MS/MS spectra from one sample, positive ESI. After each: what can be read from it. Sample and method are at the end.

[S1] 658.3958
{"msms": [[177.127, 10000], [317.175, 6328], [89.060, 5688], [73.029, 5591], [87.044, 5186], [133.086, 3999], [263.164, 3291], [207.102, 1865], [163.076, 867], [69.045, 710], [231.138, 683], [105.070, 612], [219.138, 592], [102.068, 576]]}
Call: Tentative composition C37H56NO9+. (p = 0.66). Observed at 3.5 min.
Fragment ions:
- 73.029 C3H5O2+
- 87.044 C4H7O2+
- 105.070 C8H9+
- 177.127 C12H17O+
- 207.102 C12H15O3+
- 219.138 C14H19O2+
- 231.138 C15H19O2+
- 263.164 C16H23O3+
- 317.175 C19H25O4+

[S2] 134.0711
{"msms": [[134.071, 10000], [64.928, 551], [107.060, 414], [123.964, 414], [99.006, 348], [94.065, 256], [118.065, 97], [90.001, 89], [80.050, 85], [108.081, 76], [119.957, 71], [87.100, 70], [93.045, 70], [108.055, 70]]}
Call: Tentative composition C7H8N3+. The call may need more than this one scan. Observed at 3.2 min.

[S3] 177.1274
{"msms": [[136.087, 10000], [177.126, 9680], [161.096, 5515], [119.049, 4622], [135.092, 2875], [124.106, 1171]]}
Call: C12H17O+; most likely C12H16O as [M+H]+. No structure assigned. Observed at 3.3 min.

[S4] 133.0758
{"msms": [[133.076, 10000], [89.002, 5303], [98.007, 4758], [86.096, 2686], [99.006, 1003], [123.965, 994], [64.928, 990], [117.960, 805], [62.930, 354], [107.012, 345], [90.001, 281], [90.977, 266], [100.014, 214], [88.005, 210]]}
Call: Tentative composition C8H9N2+. Another ion of the same compound would help confirm this. Much of the strong signal is not assigned to this ion. Observed at 3.3 min.

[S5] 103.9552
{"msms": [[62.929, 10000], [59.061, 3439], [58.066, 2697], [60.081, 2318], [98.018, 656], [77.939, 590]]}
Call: No annotation. Observed at 3.4 min.

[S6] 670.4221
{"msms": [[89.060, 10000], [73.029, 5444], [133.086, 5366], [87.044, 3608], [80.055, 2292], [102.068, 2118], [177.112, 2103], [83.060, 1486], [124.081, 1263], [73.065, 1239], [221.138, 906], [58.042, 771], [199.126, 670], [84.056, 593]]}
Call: By mass alone: 133.086 C6H13O3+, 89.060 C4H9O2+, 87.044 C4H7O2+, 84.056 C3H6N3+, 83.060 C4H7N2+, 73.065 C4H9O+, 73.029 C3H5O2+. Possible markers: 133.086 (polyethylene glycol unit), 89.060 (polyethylene glycol unit). Observed at 3.3 min.

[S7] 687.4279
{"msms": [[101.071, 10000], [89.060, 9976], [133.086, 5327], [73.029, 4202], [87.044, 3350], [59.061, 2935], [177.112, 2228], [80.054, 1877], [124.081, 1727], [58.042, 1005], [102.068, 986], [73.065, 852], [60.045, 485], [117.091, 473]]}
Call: By mass alone: 133.086 C6H13O3+, 101.071 C4H9N2O+, 89.060 C4H9O2+, 87.044 C4H7O2+, 73.065 C4H9O+, 73.029 C3H5O2+, 59.061 C2H7N2+. Possible markers: 133.086 (polyethylene glycol unit), 89.060 (polyethylene glycol unit). Observed at 3.4 min.

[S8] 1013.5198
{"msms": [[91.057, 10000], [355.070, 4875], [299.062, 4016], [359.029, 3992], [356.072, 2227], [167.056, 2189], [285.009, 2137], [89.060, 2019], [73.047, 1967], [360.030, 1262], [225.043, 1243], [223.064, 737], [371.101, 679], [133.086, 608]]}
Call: Likely siloxane background ion. (p = 0.95). Observed at 3.4 min.

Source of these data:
Instrument: Q Exactive
Run type: blank
Method: Kinetex 1.3 um C18
Project: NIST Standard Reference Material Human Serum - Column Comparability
